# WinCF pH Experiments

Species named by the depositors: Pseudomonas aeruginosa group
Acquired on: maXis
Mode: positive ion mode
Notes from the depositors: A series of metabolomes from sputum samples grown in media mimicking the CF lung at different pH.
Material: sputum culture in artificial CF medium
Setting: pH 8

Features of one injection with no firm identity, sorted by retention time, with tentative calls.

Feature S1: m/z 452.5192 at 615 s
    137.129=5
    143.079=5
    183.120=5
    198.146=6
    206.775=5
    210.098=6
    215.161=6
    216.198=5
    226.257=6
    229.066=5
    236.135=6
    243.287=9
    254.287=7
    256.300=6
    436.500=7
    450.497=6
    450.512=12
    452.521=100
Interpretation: Best ion formula, uncertain: C31H66N+. This scan alone may not settle the call.

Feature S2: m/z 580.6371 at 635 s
    125.134=12
    209.117=12
    254.286=80 <C17H36N+>
    255.288=16
    268.303=16
    282.314=100 <C19H40N+>
    283.322=13
    293.214=11
    310.344=19
    492.549=30 <C34H70N+ (loss of C5H12O)>
    493.557=14
    510.560=15 <C34H72NO+ (loss of C5H10)>
    521.598=14 <C37H77+ (loss of C2H5NO)>
    536.388=13
    577.591=12
    578.535=18
    578.676=16
    580.638=15 <C39H82NO+ precursor>
Interpretation: Best ion formula, uncertain: C39H82NO+. This scan alone may not settle the call. (p = 0.77)

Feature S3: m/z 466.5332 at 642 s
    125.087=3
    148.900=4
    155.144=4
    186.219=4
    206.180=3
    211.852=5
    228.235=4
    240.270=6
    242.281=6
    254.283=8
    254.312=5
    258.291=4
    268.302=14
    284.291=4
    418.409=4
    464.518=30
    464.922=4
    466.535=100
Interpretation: Best ion formula, uncertain: C32H68N+.

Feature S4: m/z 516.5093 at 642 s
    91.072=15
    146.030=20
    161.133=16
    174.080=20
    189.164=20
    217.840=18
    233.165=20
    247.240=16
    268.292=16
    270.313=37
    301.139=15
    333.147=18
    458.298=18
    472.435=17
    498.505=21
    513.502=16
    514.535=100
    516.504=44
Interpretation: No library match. No formula scored well. Fragments with one fitting formula: 161.133 C12H17+.

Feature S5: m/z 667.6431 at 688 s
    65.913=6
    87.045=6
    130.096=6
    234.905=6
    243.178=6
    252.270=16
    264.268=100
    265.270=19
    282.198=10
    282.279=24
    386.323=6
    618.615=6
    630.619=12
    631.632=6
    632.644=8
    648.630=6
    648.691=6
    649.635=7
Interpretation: Tentatively the lipid Cer 42:1;O3 (C42H83NO4, [M+H]+). The selected precursor is its M+1 isotope peak. (p = 0.59)

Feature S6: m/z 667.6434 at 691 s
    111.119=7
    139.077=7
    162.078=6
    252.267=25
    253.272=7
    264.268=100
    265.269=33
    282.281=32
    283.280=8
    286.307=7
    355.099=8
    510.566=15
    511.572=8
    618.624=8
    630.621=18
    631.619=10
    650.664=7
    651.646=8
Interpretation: Tentatively the lipid Cer 42:1;O3 (C42H83NO4, [M+H]+). The selected precursor is its M+1 isotope peak. (p = 0.50)

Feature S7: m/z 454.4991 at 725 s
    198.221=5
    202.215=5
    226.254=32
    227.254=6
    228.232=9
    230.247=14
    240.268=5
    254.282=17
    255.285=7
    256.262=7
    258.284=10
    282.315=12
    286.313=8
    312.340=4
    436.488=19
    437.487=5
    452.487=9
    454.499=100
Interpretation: Best ion formula, uncertain: C30H64NO+.

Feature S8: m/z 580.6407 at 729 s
    200.205=12
    240.271=9
    252.312=9
    254.285=100 <C17H36N+>
    255.287=20
    256.261=13
    282.315=86 <C19H40N+>
    283.320=19
    298.312=10
    310.311=11
    311.292=11
    492.550=18 <C34H70N+ (loss of C5H12O)>
    510.571=14
    520.585=13
    523.614=8
    562.596=11
    577.560=9
    580.641=14 <C39H82NO+ precursor>
Interpretation: Best ion formula, uncertain: C39H82NO+. (p = 0.54)

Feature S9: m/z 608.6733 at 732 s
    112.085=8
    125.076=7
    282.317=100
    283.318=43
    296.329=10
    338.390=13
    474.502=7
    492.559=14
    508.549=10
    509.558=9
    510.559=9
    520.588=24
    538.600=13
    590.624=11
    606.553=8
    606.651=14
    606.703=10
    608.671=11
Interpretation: Best ion formula, uncertain: C41H86NO+. This scan alone may not settle the call.

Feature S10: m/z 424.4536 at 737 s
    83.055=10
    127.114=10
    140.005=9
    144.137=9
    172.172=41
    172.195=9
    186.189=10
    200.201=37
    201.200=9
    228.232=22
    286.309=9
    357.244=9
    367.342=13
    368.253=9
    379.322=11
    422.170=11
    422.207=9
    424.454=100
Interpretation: Best ion formula, uncertain: C28H58NO+. This scan alone may not settle the call.
